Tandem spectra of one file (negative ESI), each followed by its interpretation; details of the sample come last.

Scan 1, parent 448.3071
> [74.0243,999] "C2H4NO2-"
> [75.0276,186]
> [76.0285,121]
> [112.9851,39]
> [116.9279,34]
> [76.0310,31]
> [240.9880,26]
> [306.9812,24]
> [177.0381,22]
> [68.9953,22]
> [86.0661,22]
> [352.8162,22]
> [74.0927,21]
Likely Glycoursodeoxycholic acid, CC(CCC(=O)NCC(=O)O)C1CCC2C3C(O)CC4CC(O)CCC4(C)C3CCC12C or a close isomer (C26H43NO5, [M-H]-). Class: Steroids and steroid derivatives. Confidence 0.78. Elutes at 8.8 min. CE 35.
Chance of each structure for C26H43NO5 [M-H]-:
- glycodeoxycholic acid, CC(CCC(=O)NCC(=O)O)C1CCC2C3CCC4CC(O)CCC4(C)C3CC(O)C12C, p=30%
- Glycoursodeoxycholic acid, CC(CCC(=O)NCC(=O)O)C1CCC2C3C(O)CC4CC(O)CCC4(C)C3CCC12C, p=9%
- Glycohyodeoxycholic acid, CC(CCC(=O)NCC(=O)O)C1CCC2C3CC(O)C4CC(O)CCC4(C)C3CCC12C, p=6%
- not listed, p=55%

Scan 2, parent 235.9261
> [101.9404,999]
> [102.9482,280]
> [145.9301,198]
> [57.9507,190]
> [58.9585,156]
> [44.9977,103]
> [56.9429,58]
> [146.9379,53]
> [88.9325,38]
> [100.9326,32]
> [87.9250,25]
Likely inorganic or metal-containing ion. Confidence 0.80. Elutes at 8.9 min. CE 35.

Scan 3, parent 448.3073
> [74.0243,999] "C2H4NO2-"
> [448.3058,284] "precursor"
> [112.9850,103]
> [94.9944,59]
> [116.9279,59]
> [75.0083,59] "C2H3O3-"
> [85.0289,48] "C4H5O2-"
> [240.9886,44]
> [264.9886,41]
> [113.0240,39]
> [68.9953,38]
> [272.2301,36]
> [170.9866,35]
> [61.9880,34]
> [256.9832,32]
> [260.9949,32]
> [152.9957,30]
> [228.9881,26]
> [226.9928,26]
> [92.9951,25]
> [108.9901,24]
> [271.2265,23]
> [285.0142,23]
> [276.9897,23]
> [284.9958,23]
> [280.9855,21]
> [305.0020,21]
> [204.9894,21]
Tentatively Glycoursodeoxycholic acid, CC(CCC(=O)NCC(=O)O)C1CCC2C3C(O)CC4CC(O)CCC4(C)C3CCC12C or a related isomer (C26H43NO5, [M-H]-). Class: Steroids and steroid derivatives. Confidence 0.69. The spectrum may be mixed. Elutes at 8.9 min. CE 35.
Chance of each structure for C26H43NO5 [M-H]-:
- glycodeoxycholic acid, CC(CCC(=O)NCC(=O)O)C1CCC2C3CCC4CC(O)CCC4(C)C3CC(O)C12C, p=27%
- Glycoursodeoxycholic acid, CC(CCC(=O)NCC(=O)O)C1CCC2C3C(O)CC4CC(O)CCC4(C)C3CCC12C, p=15%
- Glycohyodeoxycholic acid, CC(CCC(=O)NCC(=O)O)C1CCC2C3CC(O)C4CC(O)CCC4(C)C3CCC12C, p=14%
- not listed, p=44%

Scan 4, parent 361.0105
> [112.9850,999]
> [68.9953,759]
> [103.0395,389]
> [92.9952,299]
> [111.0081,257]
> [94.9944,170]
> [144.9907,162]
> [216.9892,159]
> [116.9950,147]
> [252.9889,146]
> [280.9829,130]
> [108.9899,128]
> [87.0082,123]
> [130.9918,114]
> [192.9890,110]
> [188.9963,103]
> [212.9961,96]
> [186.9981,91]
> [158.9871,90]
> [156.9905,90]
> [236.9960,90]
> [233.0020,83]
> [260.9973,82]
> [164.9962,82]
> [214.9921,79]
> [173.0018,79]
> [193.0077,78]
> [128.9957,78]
Formula: undetermined. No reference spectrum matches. Elutes at 8.9 min. CE 35.

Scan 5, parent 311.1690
> [183.0113,999] "C8H7O3S-"
> [311.1677,602] "precursor"
> [112.9850,224]
> [68.9953,171]
> [146.9605,61]
> [174.9554,48]
> [108.9900,44]
> [202.9919,42]
> [154.9919,42]
> [178.9917,42]
> [116.9951,42]
> [223.2061,38]
> [170.0039,30]
> [222.9984,30]
> [92.9954,29]
> [204.9883,27]
> [119.0496,26]
> [250.9925,25]
> [116.9281,23]
> [184.0197,22]
> [142.9915,21]
C17H27O3S-; most likely C17H28O3S as [M-H]-. No structure assigned. Class: Benzene and substituted derivatives. Confidence 0.82. Elutes at 8.8 min. CE 35.
Chance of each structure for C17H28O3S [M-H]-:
- 4-undecylbenzenesulfonic acid, CCCCCCCCCCCc1ccc(S(=O)(=O)O)cc1, p=21%
- 4-undecan-3-ylbenzenesulfonic acid, CCCCCCCCC(CC)c1ccc(S(=O)(=O)O)cc1, p=3%
- C11-LAS, CCCCCCC(CCCC)c1ccc(S(=O)(=O)O)cc1, p=3%
- not listed, p=73%

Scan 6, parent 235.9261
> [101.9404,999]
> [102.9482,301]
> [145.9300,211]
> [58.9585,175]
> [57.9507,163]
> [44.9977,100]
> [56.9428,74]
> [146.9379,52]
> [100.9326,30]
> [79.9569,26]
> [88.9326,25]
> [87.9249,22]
Likely inorganic or metal-containing ion. Confidence 0.80. Elutes at 8.9 min. CE 35.

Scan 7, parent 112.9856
> [68.9953,999] "CF3-"
> [44.9977,513]
Likely Trifluoroacetic acid, O=C(O)C(F)(F)F (C2HF3O2, [M-H]-). Class: Carboxylic acids and derivatives. Confidence 0.81. Elutes at 8.8 min. CE 35.
Chance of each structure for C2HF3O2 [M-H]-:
- Trifluoroacetic acid, O=C(O)C(F)(F)F, p=81%
- not listed, p=19%

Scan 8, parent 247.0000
> [178.9918,999]
> [140.9951,977] "C4HF4O-"
> [130.9919,776]
> [68.9953,528] "CF3-"
> [116.9279,511]
> [92.9952,402] "C3F3-"
> [128.9950,400]
> [206.9863,356]
> [226.9926,284] "C8HF6O-"
> [198.9981,241]
> [246.9997,240] "precursor"
> [90.9985,222]
> [108.9900,146] "C3F3O-"
> [96.9597,138]
> [116.9952,135] "C5F3-"
> [176.9967,120] "C7HF4O-"
> [132.9902,112] "C5F3O-"
> [161.0006,108] "C7HF4-"
> [111.0047,102]
> [156.9902,96]
> [159.0047,92]
> [180.9893,81] "C4F7-"
> [133.9514,78]
> [118.9923,78]
> [124.0781,66]
> [234.0627,65]
> [44.9978,65]
> [186.9991,62]
C8H2F7O-; most likely C8H3F7O as [M-H]-. No structure assigned. Confidence 0.89. Elutes at 8.9 min. CE 35.
Chance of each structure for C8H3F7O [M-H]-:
- 4-fluoro-3,5-bis(trifluoromethyl)phenol, Oc1cc(C(F)(F)F)c(F)c(C(F)(F)F)c1, p=10%
- 2-fluoro-3,5-bis(trifluoromethyl)phenol, Oc1cc(C(F)(F)F)cc(C(F)(F)F)c1F, p=8%
- 3-fluoro-4,5-bis(trifluoromethyl)phenol, Oc1cc(F)c(C(F)(F)F)c(C(F)(F)F)c1, p=7%
- 2-fluoro-3,4-bis(trifluoromethyl)phenol, Oc1ccc(C(F)(F)F)c(C(F)(F)F)c1F, p=4%
- 3-fluoro-2,5-bis(trifluoromethyl)phenol, Oc1cc(C(F)(F)F)cc(F)c1C(F)(F)F, p=4%
- not listed, p=67%

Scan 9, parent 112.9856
> [68.9953,999] "CF3-"
> [44.9977,598]
Likely Trifluoroacetic acid, O=C(O)C(F)(F)F (C2HF3O2, [M-H]-). Class: Carboxylic acids and derivatives. Confidence 0.81. Elutes at 8.9 min. CE 35.
Chance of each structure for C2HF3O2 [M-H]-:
- Trifluoroacetic acid, O=C(O)C(F)(F)F, p=81%
- not listed, p=19%

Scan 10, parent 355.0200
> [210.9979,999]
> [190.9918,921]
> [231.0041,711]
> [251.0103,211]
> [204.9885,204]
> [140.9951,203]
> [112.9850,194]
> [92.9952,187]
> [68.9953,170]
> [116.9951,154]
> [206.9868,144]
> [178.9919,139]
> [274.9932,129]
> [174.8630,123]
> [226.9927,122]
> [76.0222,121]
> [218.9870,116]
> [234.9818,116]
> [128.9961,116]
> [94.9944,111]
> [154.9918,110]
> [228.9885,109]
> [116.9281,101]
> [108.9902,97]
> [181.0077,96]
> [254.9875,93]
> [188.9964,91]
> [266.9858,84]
Formula: undetermined. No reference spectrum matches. Elutes at 8.8 min. CE 35.

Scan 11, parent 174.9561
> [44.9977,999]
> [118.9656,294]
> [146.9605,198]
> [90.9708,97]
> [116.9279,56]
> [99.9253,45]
Likely inorganic or metal-containing ion. Confidence 0.80. Elutes at 8.9 min. CE 35.

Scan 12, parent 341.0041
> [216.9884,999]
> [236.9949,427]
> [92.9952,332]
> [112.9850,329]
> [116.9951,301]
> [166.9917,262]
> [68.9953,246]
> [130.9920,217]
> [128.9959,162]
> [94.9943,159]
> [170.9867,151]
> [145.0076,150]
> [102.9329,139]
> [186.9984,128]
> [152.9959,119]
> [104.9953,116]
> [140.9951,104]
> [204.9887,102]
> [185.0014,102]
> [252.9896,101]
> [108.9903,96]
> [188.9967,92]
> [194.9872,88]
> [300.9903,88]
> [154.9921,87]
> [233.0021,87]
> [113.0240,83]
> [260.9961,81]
Formula: undetermined. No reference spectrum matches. Elutes at 8.9 min. CE 35.

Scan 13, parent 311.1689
> [183.0112,999] "C8H7O3S-"
> [311.1676,633] "precursor"
> [174.9553,74]
> [146.9605,69]
> [68.9953,66]
> [112.9851,56]
> [146.9867,55]
> [202.9915,54]
> [108.9901,45]
> [250.9931,41]
> [154.9919,41]
> [140.9949,37]
> [116.9955,33]
> [92.9952,33]
> [166.9923,31]
> [204.9881,31]
> [170.0037,30]
> [178.9927,30]
> [116.9279,29]
> [184.0191,26]
> [79.9569,26]
> [222.9978,25]
> [270.9972,24]
> [270.9812,24]
> [119.0495,24]
> [230.9857,23]
> [194.9870,23]
> [96.9904,21]
C17H27O3S-; most likely C17H28O3S as [M-H]-. No structure assigned. A better scan would help confirm this. Confidence 0.87. Elutes at 8.9 min. CE 35.
Chance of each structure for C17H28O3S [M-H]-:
- 4-undecylbenzenesulfonic acid, CCCCCCCCCCCc1ccc(S(=O)(=O)O)cc1, p=13%
- not listed, p=87%

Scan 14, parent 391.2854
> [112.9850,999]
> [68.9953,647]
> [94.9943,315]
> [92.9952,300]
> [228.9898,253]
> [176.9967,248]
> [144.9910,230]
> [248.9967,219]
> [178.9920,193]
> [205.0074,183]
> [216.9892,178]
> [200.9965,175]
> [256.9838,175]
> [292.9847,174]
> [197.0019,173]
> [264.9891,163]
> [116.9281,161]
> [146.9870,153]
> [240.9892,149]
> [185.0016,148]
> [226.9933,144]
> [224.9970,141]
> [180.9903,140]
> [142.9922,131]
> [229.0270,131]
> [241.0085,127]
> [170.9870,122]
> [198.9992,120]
Best ion formula, uncertain: C24H39O4-. This ion alone may not settle the call. Much of the strong signal is not assigned to this ion. Elutes at 8.8 min. CE 35.

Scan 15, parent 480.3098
> [255.2318,999] "C16H31O2-"
> [224.0684,102] "C7H15NO5P-"
> [78.9586,81] "O3P-"
> [480.3080,64] "precursor"
> [256.2353,50]
> [168.0423,30]
> [152.9951,26]
> [242.0790,23]
C23H47NO7P-; most likely C23H48NO7P as [M-H]-. No structure assigned. Class: Glycerophospholipids. Confidence 0.99. Elutes at 8.9 min. CE 35.
Chance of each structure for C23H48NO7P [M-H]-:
- CCCCCCCCCCCCCCCC(=O)OCC(O)COP(=O)(O)OCCN(C)C, p=30%
- not listed, p=70%

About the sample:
Sample origin: Homo sapiens
MS platform: Thermo Orbitrap Fusion Lumos Tribrid
Run details: clinical group: leukemia, long-term responder to CD19 CAR T therapy; time: day 28 after CAR T infusion; treatment: CD19 CAR T cell therapy; material: bone marrow serum; method: reversed-phase negative; sample source: Bone marrow serum
Data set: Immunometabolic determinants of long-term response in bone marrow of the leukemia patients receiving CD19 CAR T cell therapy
